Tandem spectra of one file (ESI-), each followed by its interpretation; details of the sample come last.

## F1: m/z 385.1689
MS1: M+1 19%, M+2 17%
68.9954  2%
87.0084  2%
96.9595  100% HO4S-
112.9849  5%
113.0240  1%
143.0709  2%
172.1226  2%
216.9886  2%
245.1112  2%
385.1677  15% precursor
ID: Likely formula C19H30O6S ([M-H]-, ion C19H29O6S-). It comes off at 454 s. Energy setting: 35.
Structure candidates for C19H30O6S [M-H]-, most likely first: CC12CCC(OS(=O)(=O)O)CC1=CCC1C2CCC2(C)C(O)C(O)CC12 13%; 11-beta-Hydroxyandrosterone-3-sulfate, CC12CC(O)C3C(CCC4CC(OS(=O)(=O)O)CCC43C)C1CCC2=O 10%; something else 77%

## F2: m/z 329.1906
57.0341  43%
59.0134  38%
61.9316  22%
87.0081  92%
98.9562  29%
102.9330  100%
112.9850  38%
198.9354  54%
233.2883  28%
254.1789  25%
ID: No confident match or formula. The spectrum may be mixed. It comes off at 454 s. Energy setting: 35.

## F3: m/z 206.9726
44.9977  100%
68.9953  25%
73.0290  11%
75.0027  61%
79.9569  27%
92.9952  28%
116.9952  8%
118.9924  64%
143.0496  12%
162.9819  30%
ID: Mass differences fit CO2 to 162.9819. The spectrum may be mixed. It comes off at 448 s. Energy setting: 35.

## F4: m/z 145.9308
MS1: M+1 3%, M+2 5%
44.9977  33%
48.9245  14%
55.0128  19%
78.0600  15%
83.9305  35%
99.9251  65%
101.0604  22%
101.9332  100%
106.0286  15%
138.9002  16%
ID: Reads as inorganic or metal-containing ion. It comes off at 436 s. Energy setting: 35.

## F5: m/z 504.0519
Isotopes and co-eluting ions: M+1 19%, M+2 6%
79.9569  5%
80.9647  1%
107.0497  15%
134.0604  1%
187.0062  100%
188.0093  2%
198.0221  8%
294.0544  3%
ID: Tentative formulas, best first: C21H15FN3O9S-, score 0.35. It comes off at 443 s. Energy setting: 35.

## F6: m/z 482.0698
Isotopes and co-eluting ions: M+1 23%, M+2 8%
79.9569  6%
80.9647  2%
107.0496  21% C7H7O-
187.0061  100% C7H7O4S-
188.0093  2%
ID: Tentative composition C19H20N3O8S2-. It comes off at 442 s. Energy setting: 35.

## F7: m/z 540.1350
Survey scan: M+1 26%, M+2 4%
85.0290  29% C4H5O2-
95.0133  14% C5H3O2-
99.0082  8% C4H3O3-
113.0238  64% C5H5O3-
141.0462  100% C6H6FN2O-
175.0240  17% C6H7O6-
202.0413  8%
222.0474  38%
255.2318  30%
317.0780  23%
ID: Tentative composition C22H21F3N5O8-. It comes off at 453 s. Energy setting: 35.

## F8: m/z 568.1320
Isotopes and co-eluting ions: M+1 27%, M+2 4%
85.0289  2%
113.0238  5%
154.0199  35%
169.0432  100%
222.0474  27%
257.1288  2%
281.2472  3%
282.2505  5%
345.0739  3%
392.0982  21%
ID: Mass differences fit C6H8O6 to 392.0982. It comes off at 438 s. Energy setting: 35.

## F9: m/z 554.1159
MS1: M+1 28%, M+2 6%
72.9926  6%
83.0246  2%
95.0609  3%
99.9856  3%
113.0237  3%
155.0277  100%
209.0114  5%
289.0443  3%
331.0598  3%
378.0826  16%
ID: Mass differences fit C6H8O6 to 378.0826. It comes off at 440 s. Energy setting: 35.

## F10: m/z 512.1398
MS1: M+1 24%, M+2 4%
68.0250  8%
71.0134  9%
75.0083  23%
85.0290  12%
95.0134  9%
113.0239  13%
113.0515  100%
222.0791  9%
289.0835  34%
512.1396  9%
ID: Unknown. It comes off at 441 s. Energy setting: 35.

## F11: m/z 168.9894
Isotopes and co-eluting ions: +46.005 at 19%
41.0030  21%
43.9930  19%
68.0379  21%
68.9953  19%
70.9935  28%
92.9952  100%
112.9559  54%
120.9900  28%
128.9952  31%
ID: Tentative composition C3F7-. Much of the strong signal is not assigned to this ion. It comes off at 447 s. Energy setting: 35.

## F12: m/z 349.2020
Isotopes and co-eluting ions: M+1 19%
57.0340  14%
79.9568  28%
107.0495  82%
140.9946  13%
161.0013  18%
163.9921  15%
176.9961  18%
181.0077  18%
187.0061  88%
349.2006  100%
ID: Tentative composition C20H29O5-. Much of the strong signal is not assigned to this ion. It comes off at 442 s. Energy setting: 35.

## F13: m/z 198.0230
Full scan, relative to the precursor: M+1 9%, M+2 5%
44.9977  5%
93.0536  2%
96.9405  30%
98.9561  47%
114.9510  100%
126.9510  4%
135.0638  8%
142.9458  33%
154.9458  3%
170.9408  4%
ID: Reads as inorganic or metal-containing ion. It comes off at 445 s. Energy setting: 35.

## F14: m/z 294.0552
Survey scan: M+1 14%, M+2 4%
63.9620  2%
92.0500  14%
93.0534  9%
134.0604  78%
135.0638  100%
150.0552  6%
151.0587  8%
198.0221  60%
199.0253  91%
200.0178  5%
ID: Composition C12H12N3O4S-; not identified further. It comes off at 443 s. Energy setting: 35.

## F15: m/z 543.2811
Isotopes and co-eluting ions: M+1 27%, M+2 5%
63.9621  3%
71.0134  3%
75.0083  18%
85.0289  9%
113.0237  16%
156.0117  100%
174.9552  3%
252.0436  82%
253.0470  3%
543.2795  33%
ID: Tentative composition C27H43O11-. This scan alone may not settle the call. It comes off at 435 s. Energy setting: 35.

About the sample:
Organism: Homo sapiens
Instrument: Thermo Orbitrap Fusion Lumos Tribrid
Material: bone marrow serum
Time: day 28 after CAR T infusion
Treatment: CD19 CAR T cell therapy
Method: reversed-phase negative
Clinical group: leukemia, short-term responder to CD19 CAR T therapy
Run details: outcome: Short term responders
Study: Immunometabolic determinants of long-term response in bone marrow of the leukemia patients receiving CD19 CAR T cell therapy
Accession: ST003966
